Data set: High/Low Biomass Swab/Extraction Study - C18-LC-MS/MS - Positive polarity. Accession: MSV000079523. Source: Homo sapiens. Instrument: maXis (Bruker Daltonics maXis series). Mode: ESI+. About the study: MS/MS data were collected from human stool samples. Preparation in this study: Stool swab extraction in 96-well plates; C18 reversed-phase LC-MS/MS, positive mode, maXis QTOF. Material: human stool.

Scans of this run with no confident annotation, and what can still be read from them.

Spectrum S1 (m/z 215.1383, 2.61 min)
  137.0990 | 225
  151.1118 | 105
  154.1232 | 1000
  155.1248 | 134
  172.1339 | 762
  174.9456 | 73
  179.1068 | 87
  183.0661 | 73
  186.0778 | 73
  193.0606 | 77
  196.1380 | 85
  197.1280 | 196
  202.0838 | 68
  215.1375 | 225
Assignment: Neutral losses: H2O to 197.1280. Ion formula probably C10H19N2O3+. Estimated probability 0.69.
Ranked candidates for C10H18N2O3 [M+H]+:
- 0.10 Dethiobiotin, CC1NC(=O)NC1CCCCCC(=O)O
- 0.90 other

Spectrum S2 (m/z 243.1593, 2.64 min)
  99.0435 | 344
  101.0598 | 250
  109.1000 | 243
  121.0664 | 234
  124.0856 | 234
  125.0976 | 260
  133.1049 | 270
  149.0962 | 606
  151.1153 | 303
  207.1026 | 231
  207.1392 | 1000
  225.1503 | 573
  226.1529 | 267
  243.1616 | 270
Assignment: Neutral losses: 2 H2O to 207.1392. Small ions: 125.0976 C8H13O+. Formula: undetermined. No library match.

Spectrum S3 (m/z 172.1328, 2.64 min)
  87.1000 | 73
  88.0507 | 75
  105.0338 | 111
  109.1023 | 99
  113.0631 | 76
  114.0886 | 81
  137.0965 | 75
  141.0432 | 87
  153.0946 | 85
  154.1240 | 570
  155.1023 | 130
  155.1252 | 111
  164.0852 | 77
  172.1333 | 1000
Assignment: Neutral losses: H2O + NH3 to 137.0965. Likely formula C9H17NO2 ([M+H]+, ion C9H18NO2+).

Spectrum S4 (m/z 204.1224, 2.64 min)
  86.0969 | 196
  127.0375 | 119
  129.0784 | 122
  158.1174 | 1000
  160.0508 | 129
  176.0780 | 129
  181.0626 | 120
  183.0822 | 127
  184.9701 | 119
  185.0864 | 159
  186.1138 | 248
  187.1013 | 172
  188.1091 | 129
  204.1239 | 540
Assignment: Neutral losses: CH2O2 to 158.1174. Ion formula probably C9H18NO4+.

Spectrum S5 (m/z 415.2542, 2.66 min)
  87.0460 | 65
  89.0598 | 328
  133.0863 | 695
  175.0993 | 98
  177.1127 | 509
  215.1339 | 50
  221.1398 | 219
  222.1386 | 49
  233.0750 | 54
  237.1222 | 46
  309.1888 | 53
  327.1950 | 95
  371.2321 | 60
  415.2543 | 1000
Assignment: [M+H]+ of C18H38O10, probably Nonaethylene glycol, OCCOCCOCCOCCOCCOCCOCCOCCOCCO. A better scan would help confirm this. Estimated probability 0.77.
Ranked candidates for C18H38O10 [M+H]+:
- 0.77 Nonaethylene glycol, OCCOCCOCCOCCOCCOCCOCCOCCOCCO
- 0.05 OCCOCCOCCOCC(COCCO)COCCOCCOCCO
- 0.03 OCCOCCOCCOCCOCCOCC(O)CCC(CO)(CO)CO
- 0.15 other

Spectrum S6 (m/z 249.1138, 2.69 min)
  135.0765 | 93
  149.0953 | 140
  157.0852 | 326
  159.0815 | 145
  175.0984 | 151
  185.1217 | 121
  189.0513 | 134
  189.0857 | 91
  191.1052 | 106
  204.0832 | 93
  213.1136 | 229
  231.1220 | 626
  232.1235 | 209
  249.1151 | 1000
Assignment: Formula: undetermined. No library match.

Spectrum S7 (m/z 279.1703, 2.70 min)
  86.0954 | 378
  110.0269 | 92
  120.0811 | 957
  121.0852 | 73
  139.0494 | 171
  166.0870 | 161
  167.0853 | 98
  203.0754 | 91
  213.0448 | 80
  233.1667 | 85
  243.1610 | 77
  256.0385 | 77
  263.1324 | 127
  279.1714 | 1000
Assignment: Likely formula C15H22N2O3 ([M+H]+, ion C15H23N2O3+). Likely class: Carboxylic acids and derivatives. Estimated probability 0.88.
Ranked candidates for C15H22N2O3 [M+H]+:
- 0.14 H-Leu-Phe-OH, CC(C)CC(N)C(=O)NC(Cc1ccccc1)C(=O)O
- 0.12 H-Ile-Phe, CCC(C)C(N)C(=O)NC(Cc1ccccc1)C(=O)O
- 0.74 other

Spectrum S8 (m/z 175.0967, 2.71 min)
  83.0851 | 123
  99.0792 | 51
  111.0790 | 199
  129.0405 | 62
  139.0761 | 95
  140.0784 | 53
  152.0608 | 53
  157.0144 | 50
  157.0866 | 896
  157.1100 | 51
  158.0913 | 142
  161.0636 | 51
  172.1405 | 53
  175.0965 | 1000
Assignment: Neutral losses: H2O to 157.0866, 2 H2O to 139.0761. Likely formula C8H14O4 ([M+H]+, ion C8H15O4+). A better scan would help confirm this. Estimated probability 0.81.
Ranked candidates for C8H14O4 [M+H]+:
- 0.17 Suberic acid, O=C(O)CCCCCCC(=O)O
- 0.83 other

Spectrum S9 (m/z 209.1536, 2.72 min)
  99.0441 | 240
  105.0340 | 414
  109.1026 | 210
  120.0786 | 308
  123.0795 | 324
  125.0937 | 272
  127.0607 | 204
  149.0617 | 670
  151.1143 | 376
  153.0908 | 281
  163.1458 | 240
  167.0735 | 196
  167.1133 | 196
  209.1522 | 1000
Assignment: Neutral losses: C4H8 to 153.0908. Small ions: 109.1026 C8H13+. Formula: undetermined. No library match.

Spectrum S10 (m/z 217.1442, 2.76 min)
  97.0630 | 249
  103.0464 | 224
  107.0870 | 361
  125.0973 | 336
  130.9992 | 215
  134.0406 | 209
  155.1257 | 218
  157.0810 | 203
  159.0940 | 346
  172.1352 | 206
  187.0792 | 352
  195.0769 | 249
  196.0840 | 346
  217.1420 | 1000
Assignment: Ion formula probably C11H21O4+. Some main peaks are unassigned, so the spectrum may be mixed.

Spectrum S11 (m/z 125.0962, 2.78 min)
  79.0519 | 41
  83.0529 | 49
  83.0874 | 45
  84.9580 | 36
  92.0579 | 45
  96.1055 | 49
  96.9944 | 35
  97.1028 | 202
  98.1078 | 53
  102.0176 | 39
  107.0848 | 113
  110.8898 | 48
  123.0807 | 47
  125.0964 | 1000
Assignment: Neutral losses: H2O to 107.0848. Likely formula C8H12O ([M+H]+, ion C8H13O+).

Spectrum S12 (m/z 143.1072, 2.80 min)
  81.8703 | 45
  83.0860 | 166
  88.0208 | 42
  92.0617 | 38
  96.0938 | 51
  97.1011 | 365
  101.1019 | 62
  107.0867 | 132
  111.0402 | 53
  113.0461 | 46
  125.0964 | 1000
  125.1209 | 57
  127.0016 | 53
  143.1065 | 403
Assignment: Neutral losses: H2O to 125.0964, 2 H2O to 107.0867, CH2O2 to 97.1011, C2H4O2 to 83.0860. Ion formula C8H15O2+; adduct and structure open. A better scan would help confirm this. Estimated probability 0.96.
Ranked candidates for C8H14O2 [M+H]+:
- 0.10 CCCC1CCCC(=O)O1
- 0.06 gamma-Octanolactone, CCCCC1CCC(=O)O1
- 0.06 4-butyloxolan-2-one, CCCCC1COC(=O)C1
- 0.78 other

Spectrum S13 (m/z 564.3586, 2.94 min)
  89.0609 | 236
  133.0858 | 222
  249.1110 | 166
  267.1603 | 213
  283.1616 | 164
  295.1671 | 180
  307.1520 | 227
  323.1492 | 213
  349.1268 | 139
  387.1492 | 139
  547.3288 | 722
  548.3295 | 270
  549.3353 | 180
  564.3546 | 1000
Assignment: Neutral losses: NH3 to 547.3288. Ion formula probably C24H54NO13+. A better scan would help confirm this. Estimated probability 0.72.

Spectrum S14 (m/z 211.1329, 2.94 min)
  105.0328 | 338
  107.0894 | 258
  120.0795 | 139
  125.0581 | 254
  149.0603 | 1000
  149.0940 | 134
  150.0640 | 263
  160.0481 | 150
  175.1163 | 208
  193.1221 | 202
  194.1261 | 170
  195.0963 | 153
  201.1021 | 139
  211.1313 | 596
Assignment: Neutral losses: H2O to 193.1221. Formula candidates: C12H19O3+ 0.78. Top candidate: [M+H]+ of C12H18O3. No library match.

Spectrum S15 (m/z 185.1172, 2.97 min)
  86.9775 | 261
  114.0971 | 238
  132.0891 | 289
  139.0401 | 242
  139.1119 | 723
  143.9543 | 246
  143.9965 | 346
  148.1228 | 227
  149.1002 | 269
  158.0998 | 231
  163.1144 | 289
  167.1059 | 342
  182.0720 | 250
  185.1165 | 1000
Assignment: Neutral losses: H2O to 167.1059, CH2O2 to 139.1119. Ion formula C10H17O3+; adduct and structure open. Some main peaks are unassigned, so the spectrum may be mixed.

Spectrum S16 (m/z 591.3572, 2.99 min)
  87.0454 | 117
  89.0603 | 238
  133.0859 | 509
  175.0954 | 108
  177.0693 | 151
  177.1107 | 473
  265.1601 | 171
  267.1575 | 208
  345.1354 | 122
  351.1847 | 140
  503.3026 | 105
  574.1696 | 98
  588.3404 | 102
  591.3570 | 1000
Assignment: [M+H]+ of C26H54O14, probably HO-PEG13-OH, OCCOCCOCCOCCOCCOCCOCCOCCOCCOCCOCCOCCOCCO. Estimated probability 0.83.
Ranked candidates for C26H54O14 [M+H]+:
- 0.83 HO-PEG13-OH, OCCOCCOCCOCCOCCOCCOCCOCCOCCOCCOCCOCCOCCO
- 0.17 other

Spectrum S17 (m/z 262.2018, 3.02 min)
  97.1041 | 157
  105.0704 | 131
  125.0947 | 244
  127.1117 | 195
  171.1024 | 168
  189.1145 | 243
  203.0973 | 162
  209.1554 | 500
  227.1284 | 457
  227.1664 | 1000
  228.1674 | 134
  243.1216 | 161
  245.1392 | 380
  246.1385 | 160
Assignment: Ion formula probably C13H28NO4+.

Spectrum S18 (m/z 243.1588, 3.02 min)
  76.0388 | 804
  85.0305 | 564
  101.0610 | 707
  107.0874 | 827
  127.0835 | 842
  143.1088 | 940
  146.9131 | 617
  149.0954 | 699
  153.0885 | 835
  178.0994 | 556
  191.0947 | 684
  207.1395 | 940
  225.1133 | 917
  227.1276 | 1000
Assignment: Ion formula probably C13H23O4+. A better scan would help confirm this. Some main peaks are unassigned, so the spectrum may be mixed.

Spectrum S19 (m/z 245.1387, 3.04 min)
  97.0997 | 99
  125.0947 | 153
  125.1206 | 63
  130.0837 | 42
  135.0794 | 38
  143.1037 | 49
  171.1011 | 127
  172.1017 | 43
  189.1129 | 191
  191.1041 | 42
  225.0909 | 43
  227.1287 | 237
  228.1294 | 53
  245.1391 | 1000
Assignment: Neutral losses: H2O to 227.1287. Ion formula probably C12H21O5+.

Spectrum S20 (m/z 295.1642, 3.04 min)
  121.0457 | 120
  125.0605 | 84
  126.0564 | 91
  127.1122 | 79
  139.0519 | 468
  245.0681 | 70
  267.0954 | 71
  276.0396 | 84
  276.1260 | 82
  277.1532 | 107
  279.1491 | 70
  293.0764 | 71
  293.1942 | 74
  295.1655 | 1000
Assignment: Neutral losses: H2O to 277.1532. Small ions: 126.0564 C6H8NO2+. Formula: undetermined. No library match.

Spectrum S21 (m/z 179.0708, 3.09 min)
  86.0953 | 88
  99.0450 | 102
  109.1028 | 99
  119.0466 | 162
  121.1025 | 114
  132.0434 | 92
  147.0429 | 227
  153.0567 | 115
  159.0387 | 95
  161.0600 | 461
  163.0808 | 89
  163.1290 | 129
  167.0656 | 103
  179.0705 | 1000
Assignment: Neutral losses: H2O to 161.0600. Formula: undetermined. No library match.

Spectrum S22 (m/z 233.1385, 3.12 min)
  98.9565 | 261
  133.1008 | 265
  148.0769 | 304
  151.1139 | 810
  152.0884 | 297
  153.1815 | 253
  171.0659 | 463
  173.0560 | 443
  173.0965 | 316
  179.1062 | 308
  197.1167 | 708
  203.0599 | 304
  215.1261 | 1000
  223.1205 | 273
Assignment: Neutral losses: 2 H2O to 197.1167, 3 H2O to 179.1062. Ion formula probably C11H21O5+. Some main peaks are unassigned, so the spectrum may be mixed.

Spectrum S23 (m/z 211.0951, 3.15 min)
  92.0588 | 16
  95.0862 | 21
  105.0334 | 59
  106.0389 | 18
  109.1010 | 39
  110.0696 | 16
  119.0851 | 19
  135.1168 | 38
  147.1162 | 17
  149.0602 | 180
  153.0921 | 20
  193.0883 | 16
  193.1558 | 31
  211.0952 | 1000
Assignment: [M+H]+ of C11H14O4; best candidate, uncertain: 2-(2-Hydroxyethoxy)ethyl benzoate, O=C(OCCOCCO)c1ccccc1. Likely class: Benzene and substituted derivatives. A better scan would help confirm this. Estimated probability 0.69.
Ranked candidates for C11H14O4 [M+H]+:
- 0.69 2-(2-Hydroxyethoxy)ethyl benzoate, O=C(OCCOCCO)c1ccccc1
- 0.31 other

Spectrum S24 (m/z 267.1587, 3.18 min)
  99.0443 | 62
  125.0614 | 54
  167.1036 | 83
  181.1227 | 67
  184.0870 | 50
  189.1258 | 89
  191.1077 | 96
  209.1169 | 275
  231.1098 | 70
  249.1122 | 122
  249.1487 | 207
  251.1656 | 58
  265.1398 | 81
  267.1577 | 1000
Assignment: Neutral losses: H2O to 249.1487. Likely formula C15H22O4 ([M+H]+, ion C15H23O4+). Estimated probability 0.82.
Ranked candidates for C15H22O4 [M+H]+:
- 0.48 CC1=COC2OC3(C)CCC4C(C)CCC1C24OO3
- 0.05 isonordoperoxide, CC1CC(=O)C2=C1C(O)C1(C(C)C)CCC2(C)OO1
- 0.04 CC(=O)C1=COC23OC(O)C(C)C2CCC(C)C3C1
- 0.43 other

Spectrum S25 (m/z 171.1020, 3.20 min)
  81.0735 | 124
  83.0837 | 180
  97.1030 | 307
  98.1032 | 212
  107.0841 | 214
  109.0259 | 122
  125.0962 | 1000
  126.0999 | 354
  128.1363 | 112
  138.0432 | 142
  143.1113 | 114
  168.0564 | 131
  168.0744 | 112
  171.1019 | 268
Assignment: Neutral losses: CH2O2 to 125.0962. Ion formula C9H15O3+; adduct and structure open. Some main peaks are unassigned, so the spectrum may be mixed.

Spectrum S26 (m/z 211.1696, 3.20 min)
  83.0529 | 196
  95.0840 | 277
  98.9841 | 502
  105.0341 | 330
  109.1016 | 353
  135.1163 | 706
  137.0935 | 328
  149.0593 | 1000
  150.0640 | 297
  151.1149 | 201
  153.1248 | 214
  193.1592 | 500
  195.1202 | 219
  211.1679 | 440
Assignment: Neutral losses: H2O to 193.1592. Ion formula probably C13H23O2+. May be an in-source fragment. Some main peaks are unassigned, so the spectrum may be mixed.

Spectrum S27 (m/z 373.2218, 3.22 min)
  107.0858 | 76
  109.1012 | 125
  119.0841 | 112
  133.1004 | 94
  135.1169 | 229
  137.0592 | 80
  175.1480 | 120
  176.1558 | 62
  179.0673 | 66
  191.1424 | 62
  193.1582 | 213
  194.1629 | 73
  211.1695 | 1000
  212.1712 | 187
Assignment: Neutral losses: C6H10O5 to 211.1695, C6H12O6 to 193.1582. Tentatively CC1=C(CCC(C)OC2OC(CO)C(O)C(O)C2O)C(C)(C)CC(=O)C1 or a related isomer (C19H32O7, [M+H]+). Likely class: Fatty Acyls. Estimated probability 0.53.
Ranked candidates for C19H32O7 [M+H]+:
- 0.53 CC1=C(CCC(C)OC2OC(CO)C(O)C(O)C2O)C(C)(C)CC(=O)C1
- 0.47 other

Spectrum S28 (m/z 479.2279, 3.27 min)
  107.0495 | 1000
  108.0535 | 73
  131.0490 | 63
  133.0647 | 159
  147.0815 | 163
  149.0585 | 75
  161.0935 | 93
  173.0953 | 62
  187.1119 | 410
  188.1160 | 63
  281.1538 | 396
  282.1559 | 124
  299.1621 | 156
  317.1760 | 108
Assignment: Neutral losses: C6H10O5 to 317.1760, C6H12O6 to 299.1621. Tentatively OCC1OC(OC(CCc2ccc(O)cc2)CC(O)CCc2ccc(O)cc2)C(O)C(O)C1O or a related isomer (C25H34O9, [M+H]+). Likely class: Diarylheptanoids. Estimated probability 0.51.
Ranked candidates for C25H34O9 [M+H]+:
- 0.32 OCC1OC(OC(CCc2ccc(O)cc2)CC(O)CCc2ccc(O)cc2)C(O)C(O)C1O
- 0.04 OCC1OC(OC(CCc2ccc(O)cc2)C(O)CCCc2ccc(O)cc2)C(O)C(O)C1O
- 0.64 other

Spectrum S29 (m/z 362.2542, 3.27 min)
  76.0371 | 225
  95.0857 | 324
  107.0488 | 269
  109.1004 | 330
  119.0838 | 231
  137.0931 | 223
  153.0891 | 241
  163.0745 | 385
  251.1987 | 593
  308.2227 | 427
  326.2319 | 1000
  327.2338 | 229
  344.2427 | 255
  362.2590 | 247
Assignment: Neutral losses: H2O to 344.2427, 2 H2O to 326.2319, 3 H2O to 308.2227. Small ions: 95.0857 C7H11+. Formula candidates: C18H36NO6+ 0.81. Top candidate: [M+H]+ of C18H35NO6. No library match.
